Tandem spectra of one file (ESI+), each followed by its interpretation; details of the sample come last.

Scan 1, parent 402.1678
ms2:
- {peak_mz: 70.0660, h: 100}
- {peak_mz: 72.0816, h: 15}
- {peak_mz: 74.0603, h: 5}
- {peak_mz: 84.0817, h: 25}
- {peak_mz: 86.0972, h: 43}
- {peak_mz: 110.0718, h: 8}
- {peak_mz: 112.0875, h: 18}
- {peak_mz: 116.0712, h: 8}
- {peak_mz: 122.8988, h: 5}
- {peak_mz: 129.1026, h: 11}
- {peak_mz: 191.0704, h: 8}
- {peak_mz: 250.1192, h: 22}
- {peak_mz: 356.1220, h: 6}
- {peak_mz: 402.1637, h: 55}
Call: Small ions: 129.1026 C6H13N2O+, 116.0712 C5H10NO2+, 112.0875 C5H10N3+, 110.0718 C5H8N3+, 86.0972 C5H12N+, 84.0817 C5H10N+, 74.0603 C3H8NO+, 72.0816 C4H10N+, 70.0660 C4H8N+. Possible markers: 86.0972 (leucine or isoleucine immonium), 84.0817 (lysine or pipecolate immonium), 70.0660 (proline immonium). No formula scored well. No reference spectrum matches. Elutes at 2.4 min.

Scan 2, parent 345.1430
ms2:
- {peak_mz: 70.0658, h: 13, annotation: "C4H8N+"}
- {peak_mz: 72.0816, h: 8, annotation: "C4H10N+"}
- {peak_mz: 84.0814, h: 15, annotation: "C5H10N+"}
- {peak_mz: 86.0971, h: 18, annotation: "C5H12N+"}
- {peak_mz: 110.0717, h: 5}
- {peak_mz: 116.0709, h: 6, annotation: "C5H10NO2+"}
- {peak_mz: 129.1028, h: 6, annotation: "C6H13N2O+"}
- {peak_mz: 132.1027, h: 5, annotation: "C6H14NO2+"}
- {peak_mz: 204.0633, h: 20, annotation: "C9H11NNaO3+"}
- {peak_mz: 207.0509, h: 7, annotation: "C8H10NNaO4+•"}
- {peak_mz: 222.0740, h: 7, annotation: "C9H13NNaO4+"}
- {peak_mz: 309.7203, h: 6}
- {peak_mz: 327.1310, h: 6}
- {peak_mz: 345.1430, h: 100, annotation: "C16H22N2NaO5+ precursor"}
Call: Best ion formula, uncertain: C16H22N2NaO5+. This ion alone may not settle the call. Elutes at 2.4 min.

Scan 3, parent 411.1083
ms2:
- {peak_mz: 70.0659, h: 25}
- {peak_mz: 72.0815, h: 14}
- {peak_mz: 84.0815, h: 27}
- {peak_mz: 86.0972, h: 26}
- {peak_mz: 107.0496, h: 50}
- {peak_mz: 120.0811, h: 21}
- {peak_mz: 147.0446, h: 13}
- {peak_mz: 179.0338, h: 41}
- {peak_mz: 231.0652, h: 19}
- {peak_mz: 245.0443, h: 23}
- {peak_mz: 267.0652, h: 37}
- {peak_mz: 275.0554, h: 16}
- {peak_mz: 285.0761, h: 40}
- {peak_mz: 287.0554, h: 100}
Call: Small ions: 120.0811 C8H10N+, 107.0496 C7H7O+, 86.0972 C5H12N+, 84.0815 C5H10N+, 72.0815 C4H10N+, 70.0659 C4H8N+. Possible markers: 120.0811 (phenylalanine immonium), 86.0972 (leucine or isoleucine immonium), 84.0815 (lysine or pipecolate immonium). No formula scored well. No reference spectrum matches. Elutes at 2.4 min.

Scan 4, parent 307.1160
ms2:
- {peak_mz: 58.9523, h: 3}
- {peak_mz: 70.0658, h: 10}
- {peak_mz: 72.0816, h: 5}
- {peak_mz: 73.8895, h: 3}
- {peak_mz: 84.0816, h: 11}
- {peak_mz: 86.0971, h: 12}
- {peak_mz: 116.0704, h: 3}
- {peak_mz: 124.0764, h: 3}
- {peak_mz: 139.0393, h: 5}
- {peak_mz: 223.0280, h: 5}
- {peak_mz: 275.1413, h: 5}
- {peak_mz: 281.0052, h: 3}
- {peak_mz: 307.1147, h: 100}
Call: Small ions: 139.0393 C7H7O3+, 124.0764 C7H10NO+, 116.0704 C5H10NO2+, 86.0971 C5H12N+, 84.0816 C5H10N+, 72.0816 C4H10N+, 70.0658 C4H8N+. Possible markers: 86.0971 (leucine or isoleucine immonium), 84.0816 (lysine or pipecolate immonium), 70.0658 (proline immonium). No formula scored well. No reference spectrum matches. Elutes at 2.4 min.

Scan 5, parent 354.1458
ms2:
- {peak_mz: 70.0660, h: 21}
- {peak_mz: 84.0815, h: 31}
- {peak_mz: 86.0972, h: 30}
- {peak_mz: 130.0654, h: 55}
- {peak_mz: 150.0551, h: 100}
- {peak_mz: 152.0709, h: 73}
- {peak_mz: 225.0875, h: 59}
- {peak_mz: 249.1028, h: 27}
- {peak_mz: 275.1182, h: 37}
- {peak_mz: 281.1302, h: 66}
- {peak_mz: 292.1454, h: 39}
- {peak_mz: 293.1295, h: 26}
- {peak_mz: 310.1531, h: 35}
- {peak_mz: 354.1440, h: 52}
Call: Ranked ion formulas (unconfirmed): C16H21FN3O5+, score 0.75; C19H20N3O4+, score 0.10. If right, neutral C16H20FN3O5, [M+H]+. Assuming C16H21FN3O5+: fragments: 293.1295 C15H18FN2O3+, 281.1302 C14H18FN2O3+, 225.0875 C10H13N2O4+, 152.0709 C8H10NO2+, 150.0551 C8H8NO2+, 130.0654 C9H8N+, 86.0972 C5H12N+, 84.0815 C5H10N+, 70.0660 C4H8N+. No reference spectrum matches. Elutes at 2.4 min.

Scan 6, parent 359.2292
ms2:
- {peak_mz: 70.0659, h: 24, annotation: "C4H8N+"}
- {peak_mz: 72.0818, h: 17, annotation: "C4H10N+"}
- {peak_mz: 84.0814, h: 29, annotation: "C5H10N+"}
- {peak_mz: 86.0971, h: 100, annotation: "C5H12N+"}
- {peak_mz: 110.0711, h: 11, annotation: "C5H8N3+"}
- {peak_mz: 116.0710, h: 26, annotation: "C5H10NO2+"}
- {peak_mz: 129.1026, h: 12, annotation: "C6H13N2O+"}
- {peak_mz: 141.1019, h: 10, annotation: "C7H13N2O+"}
- {peak_mz: 155.1178, h: 18, annotation: "C8H15N2O+"}
- {peak_mz: 180.1025, h: 17, annotation: "C10H14NO2+"}
- {peak_mz: 183.1136, h: 19, annotation: "C9H15N2O2+"}
- {peak_mz: 200.1399, h: 82, annotation: "C9H18N3O2+"}
- {peak_mz: 228.1347, h: 19, annotation: "C10H18N3O3+"}
- {peak_mz: 309.7118, h: 11}
Call: Tentatively Asn-Leu-Ile, CCC(C)C(NC(=O)C(CC(C)C)NC(=O)C(N)CC(N)=O)C(=O)O or a related isomer (C16H30N4O5, [M+H]+). Likely class: Polypeptides. Elutes at 2.5 min.

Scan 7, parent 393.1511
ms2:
- {peak_mz: 70.0661, h: 51, annotation: "C4H8N+"}
- {peak_mz: 72.0815, h: 31, annotation: "C4H10N+"}
- {peak_mz: 84.0813, h: 57, annotation: "C5H10N+"}
- {peak_mz: 86.0972, h: 75, annotation: "C5H12N+"}
- {peak_mz: 107.0496, h: 37, annotation: "C7H7O+"}
- {peak_mz: 116.0708, h: 15, annotation: "C5H10NO2+"}
- {peak_mz: 120.0810, h: 32, annotation: "C8H10N+"}
- {peak_mz: 129.1025, h: 22, annotation: "C6H13N2O+"}
- {peak_mz: 216.0879, h: 91}
- {peak_mz: 240.0889, h: 20, annotation: "C12H10N5O+"}
- {peak_mz: 245.0454, h: 19}
- {peak_mz: 287.0556, h: 97}
- {peak_mz: 300.1097, h: 100, annotation: "C14H14N5O3+ (C2H7NO3 lost)"}
- {peak_mz: 309.7533, h: 20}
Call: Best ion formula, uncertain: C16H21N6O6+. Elutes at 2.4 min.
Chance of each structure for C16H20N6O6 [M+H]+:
COC(=O)NC(C(=O)OC)C(O)Cc1c(C)nc2n(C)c3nc[nH]c3c(=O)n12 52%
other 48%

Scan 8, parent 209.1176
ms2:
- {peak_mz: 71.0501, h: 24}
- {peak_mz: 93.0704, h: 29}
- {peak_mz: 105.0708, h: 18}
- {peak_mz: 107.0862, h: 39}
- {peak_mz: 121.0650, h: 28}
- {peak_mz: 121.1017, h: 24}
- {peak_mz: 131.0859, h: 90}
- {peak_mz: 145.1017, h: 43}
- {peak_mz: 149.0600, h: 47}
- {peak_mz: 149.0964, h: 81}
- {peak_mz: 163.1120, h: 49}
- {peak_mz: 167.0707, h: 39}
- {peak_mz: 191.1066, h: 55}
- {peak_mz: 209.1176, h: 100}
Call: Precursor loses H2O to 191.1066, CH2O2 to 163.1120, C2H4O2 to 149.0964, CH2O2 + H2O to 145.1017. Small ions: 149.0964 C10H13O+, 145.1017 C11H13+, 131.0859 C10H11+, 121.1017 C9H13+, 121.0650 C8H9O+, 107.0862 C8H11+, 105.0708 C8H9+, 93.0704 C7H9+. No formula scored well. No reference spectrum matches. Elutes at 2.4 min.

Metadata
Organism: Homo sapiens
MS platform: Q Exactive
Extract: methanol-water (1:1)
Time: visit T1
Clinical group: rheumatoid arthritis
Material: feces
Treatment: anti-inflammatory diet
Method: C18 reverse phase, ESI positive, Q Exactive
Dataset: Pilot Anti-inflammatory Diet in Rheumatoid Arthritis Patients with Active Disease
